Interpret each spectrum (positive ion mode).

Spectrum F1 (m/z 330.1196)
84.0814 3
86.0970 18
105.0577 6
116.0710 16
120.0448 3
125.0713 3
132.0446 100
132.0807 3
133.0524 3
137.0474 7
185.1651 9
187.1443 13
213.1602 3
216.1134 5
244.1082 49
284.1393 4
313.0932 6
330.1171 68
Small ions: 116.0710 C5H10NO2+, 86.0970 C5H12N+. Formula: undetermined. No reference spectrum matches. Eluted at 3.1 min.

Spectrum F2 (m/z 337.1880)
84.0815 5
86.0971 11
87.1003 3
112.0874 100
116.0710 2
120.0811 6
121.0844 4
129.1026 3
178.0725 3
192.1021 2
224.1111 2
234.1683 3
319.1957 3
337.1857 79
Ranked ion formulas (unconfirmed): C16H25N4O4+ (75% of fragment height). If right, neutral C16H24N4O4, [M+H]+. Assuming C16H25N4O4+: fragment formulas: 120.0811 C8H10N+, 112.0874 C5H10N3+, 86.0971 C5H12N+, 84.0815 C5H10N+. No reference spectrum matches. Eluted at 3.1 min.

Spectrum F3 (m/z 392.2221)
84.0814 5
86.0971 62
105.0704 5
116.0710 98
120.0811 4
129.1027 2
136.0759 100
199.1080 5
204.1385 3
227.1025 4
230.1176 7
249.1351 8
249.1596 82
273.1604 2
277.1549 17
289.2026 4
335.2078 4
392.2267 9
Small ions: 136.0759 C8H10NO+, 116.0710 C5H10NO2+, 86.0971 C5H12N+. Ranked ion formulas (unconfirmed): C17H34N3O5S+ (89% of fragment height). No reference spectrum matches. Eluted at 3.1 min.

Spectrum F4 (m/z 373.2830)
84.0451 5 C4H6NO+
84.0815 32 C5H10N+
86.0971 35 C5H12N+
116.0710 8 C5H10NO2+
129.1026 100 C6H13N2O+
130.0867 5 C6H12NO2+
147.1130 4
148.1123 12 C10H14N+
157.0974 6 C7H13N2O2+
189.1238 4 C8H17N2O3+
211.1444 4 C11H19N2O2+
217.1550 10 C10H21N2O3+
242.1864 13 C12H24N3O2+
256.1657 4
260.1972 14 C12H26N3O3+
324.0869 6
338.1019 5
373.2814 11 precursor
[M+H]+ of C18H36N4O4; a weak lead is Lys-Ile-Leu, CCC(C)C(NC(=O)C(N)CCCCN)C(=O)NC(CC(C)C)C(=O)O or something close to it. Estimated probability 0.52. Eluted at 3.1 min.

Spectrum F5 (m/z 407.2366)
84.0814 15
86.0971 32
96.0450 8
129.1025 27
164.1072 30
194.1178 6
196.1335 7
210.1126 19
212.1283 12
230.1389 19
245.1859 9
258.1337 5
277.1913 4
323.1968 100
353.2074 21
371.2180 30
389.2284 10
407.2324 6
Small ions: 164.1072 C10H14NO+, 129.1025 C6H13N2O+, 96.0450 C5H6NO+, 86.0971 C5H12N+, 84.0814 C5H10N+. Formula: undetermined. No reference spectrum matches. Eluted at 3.2 min.

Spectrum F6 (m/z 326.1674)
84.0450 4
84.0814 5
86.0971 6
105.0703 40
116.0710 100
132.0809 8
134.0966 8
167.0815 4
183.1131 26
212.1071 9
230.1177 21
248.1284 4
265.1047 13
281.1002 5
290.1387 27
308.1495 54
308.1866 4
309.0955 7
Small ions: 134.0966 C9H12N+, 132.0809 C9H10N+, 116.0710 C5H10NO2+, 105.0703 C8H9+, 86.0971 C5H12N+, 84.0814 C5H10N+. Formula: undetermined. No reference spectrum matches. Eluted at 3.2 min.

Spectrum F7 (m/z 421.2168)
84.0815 18 C5H10N+
86.0971 33 C5H12N+
133.0498 21 C5H9O4+
150.0915 53 C9H12NO+
164.1072 18 C10H14NO+
194.0815 15 C10H12NO3+
210.1127 100 C11H16NO3+
226.1072 18 C11H16NO4+
244.1180 67 C11H18NO5+
262.1289 16 C11H20NO6+
268.1374 13
276.1446 15 C12H22NO6+
309.1810 70 C16H25N2O4+
323.1967 14 C17H27N2O4+ (loss of CH6O5)
353.1709 37 C17H25N2O6+ (loss of CH8O3)
385.1972 15 C18H29N2O7+ (loss of 2 H2O)
403.2083 14 C18H31N2O8+ (loss of H2O)
421.2106 38
C18H33N2O9+; most likely C18H32N2O9 as [M+H]+. No structure assigned. Estimated probability 0.80. Eluted at 3.3 min.

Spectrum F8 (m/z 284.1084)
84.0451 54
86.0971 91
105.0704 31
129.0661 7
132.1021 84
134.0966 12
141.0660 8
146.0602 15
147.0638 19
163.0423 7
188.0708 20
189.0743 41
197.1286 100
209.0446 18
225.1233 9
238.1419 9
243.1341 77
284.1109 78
Small ions: 141.0660 C6H9N2O2+, 134.0966 C9H12N+, 132.1021 C6H14NO2+, 129.0661 C5H9N2O2+, 105.0704 C8H9+, 86.0971 C5H12N+, 84.0451 C4H6NO+. Formula: undetermined. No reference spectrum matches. Eluted at 3.3 min.

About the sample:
Source: Mus musculus
Acquired on: Q Exactive
Preparation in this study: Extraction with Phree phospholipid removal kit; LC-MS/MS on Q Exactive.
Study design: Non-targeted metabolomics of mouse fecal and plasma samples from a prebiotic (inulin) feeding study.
Material: feces
Treatment: inulin prebiotic
Extract: Phree phospholipid removal kit
Study: Plasma and Fecal Samples
Accession: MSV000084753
